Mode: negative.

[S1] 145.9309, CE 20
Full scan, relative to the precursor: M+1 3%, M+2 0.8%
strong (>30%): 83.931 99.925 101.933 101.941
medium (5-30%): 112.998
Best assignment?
Reads as inorganic or metal-containing ion. Confidence 0.80. Retention time: 6.1 min.

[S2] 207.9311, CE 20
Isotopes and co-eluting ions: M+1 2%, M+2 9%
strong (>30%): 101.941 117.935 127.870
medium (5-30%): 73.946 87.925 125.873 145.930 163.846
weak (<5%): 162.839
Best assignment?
Reads as inorganic or metal-containing ion. Confidence 0.80. Retention time: 6.1 min.

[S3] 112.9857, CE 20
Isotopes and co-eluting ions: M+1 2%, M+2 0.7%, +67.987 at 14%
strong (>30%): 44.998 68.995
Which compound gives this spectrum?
Likely Trifluoroacetic acid, O=C(O)C(F)(F)F (C2HF3O2, [M-H]-). Class: Carboxylic acids and derivatives. Confidence 0.81. Retention time: 6.1 min.
Assigned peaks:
68.995 CF3-
Chance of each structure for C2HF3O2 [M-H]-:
Trifluoroacetic acid, O=C(O)C(F)(F)F: 0.81
other: 0.19

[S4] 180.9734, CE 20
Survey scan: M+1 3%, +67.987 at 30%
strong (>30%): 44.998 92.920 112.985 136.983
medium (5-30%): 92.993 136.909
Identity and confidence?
Reads as inorganic or metal-containing ion. Confidence 0.80. Retention time: 6.1 min.

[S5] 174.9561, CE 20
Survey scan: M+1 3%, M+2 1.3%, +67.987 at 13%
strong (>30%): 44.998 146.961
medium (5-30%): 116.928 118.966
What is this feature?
Reads as inorganic or metal-containing ion. Confidence 0.80. Retention time: 6.1 min.

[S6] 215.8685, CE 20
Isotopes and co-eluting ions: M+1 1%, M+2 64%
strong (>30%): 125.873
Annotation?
Reads as inorganic or metal-containing ion. This scan alone may not settle the call. Confidence 0.78. Retention time: 6.1 min.

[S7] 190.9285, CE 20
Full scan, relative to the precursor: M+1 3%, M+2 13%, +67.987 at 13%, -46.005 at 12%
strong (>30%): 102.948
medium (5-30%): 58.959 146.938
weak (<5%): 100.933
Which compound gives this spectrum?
Reads as inorganic or metal-containing ion. Confidence 0.80. Retention time: 6.1 min.

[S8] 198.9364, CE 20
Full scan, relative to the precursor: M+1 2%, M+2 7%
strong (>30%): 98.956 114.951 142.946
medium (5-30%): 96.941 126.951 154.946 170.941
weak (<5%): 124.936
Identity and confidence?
Reads as inorganic or metal-containing ion. Confidence 0.80. Retention time: 6.1 min.

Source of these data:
Organism: Homo sapiens
Instrument: Thermo Orbitrap Fusion Lumos Tribrid
Preparation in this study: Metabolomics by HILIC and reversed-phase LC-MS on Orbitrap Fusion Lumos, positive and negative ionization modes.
Method: reversed-phase negative mode
Health: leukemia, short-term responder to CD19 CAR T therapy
Treatment: untreated control
Material: CAR-T cells
Run details: outcome: Short term responders
Title: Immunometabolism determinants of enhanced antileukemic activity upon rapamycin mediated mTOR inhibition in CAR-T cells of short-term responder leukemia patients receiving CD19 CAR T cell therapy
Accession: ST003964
